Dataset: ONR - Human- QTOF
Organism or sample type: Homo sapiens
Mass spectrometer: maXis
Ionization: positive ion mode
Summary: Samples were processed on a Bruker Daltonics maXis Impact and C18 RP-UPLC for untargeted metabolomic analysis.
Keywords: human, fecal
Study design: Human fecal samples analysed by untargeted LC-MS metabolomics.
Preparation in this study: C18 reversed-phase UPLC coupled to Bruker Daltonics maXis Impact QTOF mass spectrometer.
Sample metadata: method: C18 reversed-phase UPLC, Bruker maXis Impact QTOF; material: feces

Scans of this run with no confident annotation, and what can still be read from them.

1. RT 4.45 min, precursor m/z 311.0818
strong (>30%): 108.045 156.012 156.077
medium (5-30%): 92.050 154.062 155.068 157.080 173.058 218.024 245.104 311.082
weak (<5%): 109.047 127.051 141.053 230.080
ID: Fragments: 245.104 C12H13N4O2+, 156.077 C6H10N3O2+, 156.012 C6H6NO2S+, 154.062 C6H8N3O2+, 108.045 C6H6NO+, 92.050 C6H6N+. [M+H]+ of C12H14N4O4S, probably Sulfadimethoxine, COc1cc(NS(=O)(=O)c2ccc(N)cc2)nc(OC)n1. Class: Benzene and substituted derivatives. Confidence 0.79.
Possible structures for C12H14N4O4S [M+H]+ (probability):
  Sulfadimethoxine, COc1cc(NS(=O)(=O)c2ccc(N)cc2)nc(OC)n1, p=0.79
  sulphamoprine, COc1cc(OC)nc(NS(=O)(=O)c2ccc(N)cc2)n1, p=0.09
  Sulfadoxine, COc1ncnc(NS(=O)(=O)c2ccc(N)cc2)c1OC, p=0.05
  none of these, p=0.07

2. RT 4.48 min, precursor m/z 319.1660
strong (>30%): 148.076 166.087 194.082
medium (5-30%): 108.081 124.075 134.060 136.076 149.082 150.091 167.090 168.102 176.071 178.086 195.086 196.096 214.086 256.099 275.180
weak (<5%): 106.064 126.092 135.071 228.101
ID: Likely formula C17H22N2O4 ([M+H]+, ion C17H23N2O4+). Confidence 0.79.

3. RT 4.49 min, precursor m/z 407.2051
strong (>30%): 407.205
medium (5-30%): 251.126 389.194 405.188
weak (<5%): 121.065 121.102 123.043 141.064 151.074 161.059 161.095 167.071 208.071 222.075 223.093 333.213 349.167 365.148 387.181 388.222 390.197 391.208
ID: Best ion formula, uncertain: C20H32NaO7+. Confidence 0.66.

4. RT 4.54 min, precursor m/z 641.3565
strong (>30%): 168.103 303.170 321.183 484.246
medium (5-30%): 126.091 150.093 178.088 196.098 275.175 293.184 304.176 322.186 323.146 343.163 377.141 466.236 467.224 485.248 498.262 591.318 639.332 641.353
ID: Best ion formula, uncertain: C34H49N4O8+. Another ion of the same compound would help confirm this. Confidence 0.83.

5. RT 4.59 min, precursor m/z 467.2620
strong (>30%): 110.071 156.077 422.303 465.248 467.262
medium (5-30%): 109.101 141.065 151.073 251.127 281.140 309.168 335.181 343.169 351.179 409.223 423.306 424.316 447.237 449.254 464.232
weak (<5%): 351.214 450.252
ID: Tentative formulas, best first: C20H39N2O10+ 0.28. Mass differences fit H2O to 449.254.

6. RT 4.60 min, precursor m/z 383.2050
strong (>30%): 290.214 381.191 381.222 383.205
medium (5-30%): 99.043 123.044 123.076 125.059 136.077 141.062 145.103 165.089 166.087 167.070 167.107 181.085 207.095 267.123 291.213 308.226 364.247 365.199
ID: Best ion formula, uncertain: C18H32NaO7+. A better scan would help confirm this.

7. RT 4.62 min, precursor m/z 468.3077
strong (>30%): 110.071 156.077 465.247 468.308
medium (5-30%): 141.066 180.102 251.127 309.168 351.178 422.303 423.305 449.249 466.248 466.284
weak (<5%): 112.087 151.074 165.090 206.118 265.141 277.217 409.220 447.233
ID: Best ion formula, uncertain: C24H42N3O6+. Confidence 0.53.
Possible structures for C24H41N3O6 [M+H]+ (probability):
  CCCCCCCCC1OOC(CCCCCCCC(=O)NC(Cc2cnc[nH]2)C(=O)O)O1 (in silico), p=0.11
  none of these, p=0.89

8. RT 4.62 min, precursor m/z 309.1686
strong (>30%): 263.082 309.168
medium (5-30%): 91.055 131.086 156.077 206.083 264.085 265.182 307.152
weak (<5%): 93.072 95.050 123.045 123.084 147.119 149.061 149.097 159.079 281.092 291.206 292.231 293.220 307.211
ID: Fragments with one fitting formula: 93.072 C7H9+.
